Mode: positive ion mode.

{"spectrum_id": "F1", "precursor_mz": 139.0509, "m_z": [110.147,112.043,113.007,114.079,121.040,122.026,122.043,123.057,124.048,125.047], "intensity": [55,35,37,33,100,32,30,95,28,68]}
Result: C6H7N2O2+; most likely C6H6N2O2 as [M+H]+. No structure assigned. It comes off at 0.8 min. Collision energy 15.

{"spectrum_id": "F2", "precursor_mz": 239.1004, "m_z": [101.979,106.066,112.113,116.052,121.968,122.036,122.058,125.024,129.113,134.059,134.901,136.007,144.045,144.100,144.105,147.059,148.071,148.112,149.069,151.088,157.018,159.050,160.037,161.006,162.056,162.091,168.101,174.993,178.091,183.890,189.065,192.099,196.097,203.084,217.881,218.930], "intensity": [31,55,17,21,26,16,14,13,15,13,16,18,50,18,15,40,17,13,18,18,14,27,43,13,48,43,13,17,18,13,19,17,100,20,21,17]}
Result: By mass alone: 112.113 C7H14N+. Candidate ion formulas, none certain: C11H15N2O4+ 0.15. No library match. It comes off at 1.5 min. Collision energy 15.

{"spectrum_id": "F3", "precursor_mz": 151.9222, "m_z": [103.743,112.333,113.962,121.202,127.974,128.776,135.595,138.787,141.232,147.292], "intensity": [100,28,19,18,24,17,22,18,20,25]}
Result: Likely inorganic or metal-containing ion. (p = 0.80). It comes off at 0.1 min. Collision energy 15.

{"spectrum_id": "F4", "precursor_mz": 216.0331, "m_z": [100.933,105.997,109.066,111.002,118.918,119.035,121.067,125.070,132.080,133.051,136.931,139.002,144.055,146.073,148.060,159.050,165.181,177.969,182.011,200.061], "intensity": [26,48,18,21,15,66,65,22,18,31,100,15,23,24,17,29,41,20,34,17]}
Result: Tentative composition C8H10NO4S+. This scan alone may not settle the call. Some main peaks are unassigned, so the spectrum may be mixed. It comes off at 1.2 min. Collision energy 15.

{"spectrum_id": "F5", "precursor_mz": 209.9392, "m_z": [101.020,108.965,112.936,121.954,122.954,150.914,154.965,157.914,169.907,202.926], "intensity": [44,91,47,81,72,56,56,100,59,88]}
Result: Likely inorganic or metal-containing ion. This scan alone may not settle the call. (p = 0.78). It comes off at 0.5 min. Collision energy 15.

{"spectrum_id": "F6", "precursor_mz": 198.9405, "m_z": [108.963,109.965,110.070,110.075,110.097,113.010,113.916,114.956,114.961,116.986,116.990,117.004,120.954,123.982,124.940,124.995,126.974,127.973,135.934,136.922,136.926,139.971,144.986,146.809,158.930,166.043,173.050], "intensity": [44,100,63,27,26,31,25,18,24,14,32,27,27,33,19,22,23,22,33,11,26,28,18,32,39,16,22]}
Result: Losses from the precursor: C2H2O3 to 124.940. Formula: undetermined. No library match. It comes off at 0.6 min. Collision energy 15.

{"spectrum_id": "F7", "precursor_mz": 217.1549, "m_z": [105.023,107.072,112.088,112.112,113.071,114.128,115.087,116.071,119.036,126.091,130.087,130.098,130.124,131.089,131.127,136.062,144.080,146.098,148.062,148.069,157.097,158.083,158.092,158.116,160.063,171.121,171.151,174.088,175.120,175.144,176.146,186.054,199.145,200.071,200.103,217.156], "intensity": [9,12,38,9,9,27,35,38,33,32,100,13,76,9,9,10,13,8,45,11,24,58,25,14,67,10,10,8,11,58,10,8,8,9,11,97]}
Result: C10H21N2O3+; most likely C10H20N2O3 as [M+H]+. No structure assigned. Class: Carboxylic acids and derivatives. (p = 0.89). It comes off at 0.8 min. Collision energy 15.
Peak formulas, by exact mass: 217.156 precursor | 199.145 C10H19N2O2+ loss of H2O | 175.144 C8H19N2O2+ loss of C2H2O | 157.097 C7H13N2O2+ loss of C3H8O | 146.098 C10H12N+ loss of H9NO3 | 130.124 C7H16NO+ loss of C3H5NO2 | 130.087 C6H12NO2+ loss of C4H9NO | 126.091 C7H12NO+ loss of C3H9NO2 | 116.071 C5H10NO2+ | 115.087 C5H11N2O+ | 114.128 C7H16N+ | 113.071 C5H9N2O+ | 112.112 C7H14N+
Structure candidates for C10H20N2O3 [M+H]+, most likely first: CC(=O)NC(CCCNC(C)C)C(=O)O (in silico) (0.21) | none of these (0.79)

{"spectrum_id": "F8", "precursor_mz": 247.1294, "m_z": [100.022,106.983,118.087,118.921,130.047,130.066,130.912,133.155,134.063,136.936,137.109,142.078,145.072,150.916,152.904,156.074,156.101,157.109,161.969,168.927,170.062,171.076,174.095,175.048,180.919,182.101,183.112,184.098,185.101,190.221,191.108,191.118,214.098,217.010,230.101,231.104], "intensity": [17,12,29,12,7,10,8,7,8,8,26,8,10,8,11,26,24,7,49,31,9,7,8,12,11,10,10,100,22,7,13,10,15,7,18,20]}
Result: Tentative composition C10H19N2O5+. Some main peaks are unassigned, so the spectrum may be mixed. It comes off at 1.2 min. Collision energy 15.

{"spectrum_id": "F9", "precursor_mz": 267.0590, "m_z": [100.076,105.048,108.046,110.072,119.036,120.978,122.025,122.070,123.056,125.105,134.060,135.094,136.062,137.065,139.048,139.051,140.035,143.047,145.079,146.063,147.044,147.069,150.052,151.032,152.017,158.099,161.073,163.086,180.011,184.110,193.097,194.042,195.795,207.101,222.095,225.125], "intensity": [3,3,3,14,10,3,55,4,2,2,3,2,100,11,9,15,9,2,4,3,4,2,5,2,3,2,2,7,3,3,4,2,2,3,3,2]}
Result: By mass alone: 140.035 C6H6NO3+. Candidate ion formulas, none certain: C11H11N2O6+ 0.10; C9H12N2NaO6+ 0.08. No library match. It comes off at 0.8 min. Collision energy 15.

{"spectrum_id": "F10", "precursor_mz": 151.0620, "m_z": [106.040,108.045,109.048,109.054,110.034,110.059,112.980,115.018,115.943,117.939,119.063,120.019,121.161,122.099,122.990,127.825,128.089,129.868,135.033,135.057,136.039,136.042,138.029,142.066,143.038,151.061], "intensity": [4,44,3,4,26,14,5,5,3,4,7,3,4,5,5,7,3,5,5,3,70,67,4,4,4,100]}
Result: Tentative composition C6H7N4O+. It comes off at 1.3 min. Collision energy 15.

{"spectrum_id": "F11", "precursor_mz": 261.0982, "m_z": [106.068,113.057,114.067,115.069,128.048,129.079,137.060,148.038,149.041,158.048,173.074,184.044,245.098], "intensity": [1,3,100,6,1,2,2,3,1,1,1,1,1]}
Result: Tentative composition C12H13N4O3+. (p = 0.68). It comes off at 1.4 min. Collision energy 15.
Peak formulas, by exact mass: 114.067 C4H8N3O+

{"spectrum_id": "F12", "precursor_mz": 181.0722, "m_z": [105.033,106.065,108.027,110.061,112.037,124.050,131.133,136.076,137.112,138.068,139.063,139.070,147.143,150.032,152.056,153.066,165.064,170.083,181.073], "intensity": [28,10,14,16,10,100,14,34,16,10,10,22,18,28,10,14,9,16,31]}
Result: Tentative composition C7H9N4O2+. It comes off at 0.9 min. Collision energy 15.

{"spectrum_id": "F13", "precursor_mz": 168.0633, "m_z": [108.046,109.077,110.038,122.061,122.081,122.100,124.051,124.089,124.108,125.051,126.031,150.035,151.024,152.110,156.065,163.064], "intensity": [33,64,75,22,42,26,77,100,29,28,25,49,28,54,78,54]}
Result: Formula: undetermined. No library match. It comes off at 1.5 min. Collision energy 15.

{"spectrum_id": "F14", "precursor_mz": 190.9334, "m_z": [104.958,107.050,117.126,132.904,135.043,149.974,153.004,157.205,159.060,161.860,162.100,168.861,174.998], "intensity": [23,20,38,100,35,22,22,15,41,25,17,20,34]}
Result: Likely inorganic or metal-containing ion. This scan alone may not settle the call. (p = 0.78). It comes off at 0.4 min. Collision energy 15.

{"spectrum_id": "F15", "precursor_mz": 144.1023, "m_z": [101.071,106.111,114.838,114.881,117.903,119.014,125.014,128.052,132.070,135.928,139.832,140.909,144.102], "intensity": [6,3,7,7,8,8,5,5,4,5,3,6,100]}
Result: The ion is C7H14NO2+. This scan alone may not settle the call. It comes off at 1.5 min. Collision energy 15.

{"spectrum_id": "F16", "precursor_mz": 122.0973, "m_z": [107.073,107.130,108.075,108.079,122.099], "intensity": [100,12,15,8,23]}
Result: C8H12N+; most likely C8H11N as [M+H]+. No structure assigned. This scan alone may not settle the call. (p = 0.78). It comes off at 1.1 min. Collision energy 15.
Structure candidates for C8H11N [M+H]+, most likely first: N,N-Dimethylaniline, CN(C)c1ccccc1 (0.23) | 2,4-Dimethylaniline, Cc1ccc(N)c(C)c1 (0.11) | 3,4-Dimethylaniline, Cc1ccc(N)cc1C (0.09) | none of these (0.57)

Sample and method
Instrument: Waters SYNAPT G2-S
